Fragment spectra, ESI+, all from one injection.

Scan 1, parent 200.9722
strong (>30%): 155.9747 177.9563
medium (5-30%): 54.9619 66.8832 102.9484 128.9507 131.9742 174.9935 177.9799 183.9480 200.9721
Reads as inorganic or metal-containing ion. (p = 0.80). RT 2.6 min.

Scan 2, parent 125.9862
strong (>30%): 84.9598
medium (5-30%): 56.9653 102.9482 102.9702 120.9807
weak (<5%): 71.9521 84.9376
Probably not a sample metabolite as such: calcium adduct ion, CaC3H4NO2+. (p = 0.65). RT 2.6 min.

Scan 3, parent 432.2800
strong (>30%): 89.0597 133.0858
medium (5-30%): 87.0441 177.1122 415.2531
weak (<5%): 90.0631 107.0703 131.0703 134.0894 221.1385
Likely Nonaethylene glycol, OCCOCCOCCOCCOCCOCCOCCOCCOCCO (C18H38O10, [M+NH4]+). Likely class: Organooxygen compounds. (p = 0.88). RT 2.6 min.
Fragment ions: 415.2531 C18H39O10+ (NH3 lost); 177.1122 C8H17O4+ (*CCOCCOCCOCCO); 133.0858 C6H13O3+ (*CCOCCOCCO); 89.0597 C4H9O2+ (*CCOCCO); 87.0441 C4H7O2+
Chance of each structure for C18H38O10 [M+NH4]+: Nonaethylene glycol, OCCOCCOCCOCCOCCOCCOCCOCCOCCO 0.88; other 0.12

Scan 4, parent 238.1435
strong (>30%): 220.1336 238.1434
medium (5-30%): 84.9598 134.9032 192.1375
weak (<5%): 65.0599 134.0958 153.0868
C13H20NO3+; most likely C13H19NO3 as [M+H]+. No structure assigned. This scan alone may not settle the call. (p = 0.76). RT 2.6 min.
Fragment ions: 238.1434 precursor; 220.1336 C13H18NO2+ (H2O lost); 192.1375 C12H18NO+ (CH2O2 lost)

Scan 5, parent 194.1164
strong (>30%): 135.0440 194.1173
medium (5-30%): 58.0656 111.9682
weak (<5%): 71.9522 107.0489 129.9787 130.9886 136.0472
C11H16NO2+; most likely C11H16NO2 as [M]+. No structure assigned. (p = 0.80). RT 2.7 min.
Fragment ions: 194.1173 precursor; 135.0440 C8H7O2+ (C3H9N lost); 107.0489 C7H7O+ (C4H9NO lost); 58.0656 C3H8N+
Chance of each structure for C11H16NO2 [M]+: (4-carboxyphenyl)methyl-trimethylazanium, C[N+](C)(C)Cc1ccc(C(=O)O)cc1 0.48; (3-carboxyphenyl)methyl-trimethylazanium, C[N+](C)(C)Cc1cccc(C(=O)O)c1 0.03; other 0.49

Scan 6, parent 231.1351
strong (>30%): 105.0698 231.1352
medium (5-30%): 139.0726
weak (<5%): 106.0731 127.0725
Tentatively 2-N-[(2-methylphenyl)methyl]-1,3,5-triazine-2,4,6-triamine, Cc1ccccc1CNc1nc(N)nc(N)n1 (C11H14N6, [M+H]+). Likely class: Benzene and substituted derivatives. (p = 0.51). RT 2.7 min.
Chance of each structure for C11H14N6 [M+H]+: 2-N-[(2-methylphenyl)methyl]-1,3,5-triazine-2,4,6-triamine, Cc1ccccc1CNc1nc(N)nc(N)n1 0.51; 2-N-[(4-methylphenyl)methyl]-1,3,5-triazine-2,4,6-triamine, Cc1ccc(CNc2nc(N)nc(N)n2)cc1 0.04; other 0.45

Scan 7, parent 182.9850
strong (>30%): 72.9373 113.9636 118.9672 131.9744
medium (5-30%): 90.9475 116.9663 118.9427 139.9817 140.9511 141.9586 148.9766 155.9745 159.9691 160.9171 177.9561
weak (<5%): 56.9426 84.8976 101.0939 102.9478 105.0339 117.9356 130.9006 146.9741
Reads as inorganic or metal-containing ion. (p = 0.80). RT 2.7 min.

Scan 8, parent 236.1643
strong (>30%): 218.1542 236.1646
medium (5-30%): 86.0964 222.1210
C14H22NO2+; most likely C14H21NO2 as [M+H]+. No structure assigned. (p = 0.76). RT 2.8 min.
Fragment ions: 236.1646 precursor; 218.1542 C14H20NO+ (H2O lost); 86.0964 C5H12N+

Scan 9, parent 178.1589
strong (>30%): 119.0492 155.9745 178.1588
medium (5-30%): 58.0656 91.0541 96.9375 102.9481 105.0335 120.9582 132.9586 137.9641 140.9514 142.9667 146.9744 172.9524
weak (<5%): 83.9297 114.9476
Ion formula probably C12H20N+. This spectrum alone may not be enough to confirm it. RT 2.8 min.

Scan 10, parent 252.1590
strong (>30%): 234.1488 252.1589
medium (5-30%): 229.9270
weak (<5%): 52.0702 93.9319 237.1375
C14H22NO3+; most likely C14H21NO3 as [M+H]+. No structure assigned. (p = 0.71). RT 2.8 min.
Fragment ions: 252.1589 precursor; 234.1488 C14H20NO2+ (H2O lost)
Chance of each structure for C14H21NO3 [M+H]+: (2,3-dimethoxyphenyl)-piperidin-4-ylmethanol, COc1cccc(C(O)C2CCNCC2)c1OC 0.37; other 0.63

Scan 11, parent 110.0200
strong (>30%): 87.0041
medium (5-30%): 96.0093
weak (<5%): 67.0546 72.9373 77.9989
Probably not a sample metabolite as such: magnesium adduct ion, MgC2H4N3O+. This scan alone may not settle the call. (p = 0.90). RT 2.8 min.

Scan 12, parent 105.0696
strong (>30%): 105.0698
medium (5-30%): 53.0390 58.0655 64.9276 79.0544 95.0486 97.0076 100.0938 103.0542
The ion is C8H9+. This scan alone may not settle the call. RT 2.8 min.

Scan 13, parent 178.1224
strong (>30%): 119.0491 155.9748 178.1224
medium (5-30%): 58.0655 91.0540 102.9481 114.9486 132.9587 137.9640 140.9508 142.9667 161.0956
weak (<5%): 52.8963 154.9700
The ion is C11H16NO+. This scan alone may not settle the call. RT 2.8 min.

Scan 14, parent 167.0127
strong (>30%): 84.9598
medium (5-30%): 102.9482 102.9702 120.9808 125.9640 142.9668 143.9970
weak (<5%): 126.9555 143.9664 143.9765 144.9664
Reads as inorganic or metal-containing ion. (p = 0.80). RT 2.9 min.

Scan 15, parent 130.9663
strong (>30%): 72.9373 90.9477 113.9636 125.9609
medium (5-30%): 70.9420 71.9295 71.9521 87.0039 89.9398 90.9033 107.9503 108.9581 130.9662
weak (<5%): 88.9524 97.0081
Reads as inorganic or metal-containing ion. (p = 0.80). RT 2.9 min.

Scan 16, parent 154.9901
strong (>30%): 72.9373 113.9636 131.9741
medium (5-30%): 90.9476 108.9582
Reads as inorganic or metal-containing ion. (p = 0.80). RT 2.9 min.

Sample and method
Acquired on: Q Exactive
Study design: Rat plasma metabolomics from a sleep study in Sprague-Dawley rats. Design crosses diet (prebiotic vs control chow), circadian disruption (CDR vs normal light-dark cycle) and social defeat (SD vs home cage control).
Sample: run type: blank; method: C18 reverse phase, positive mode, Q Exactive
Data set: ONR Primary - Rat - plasma
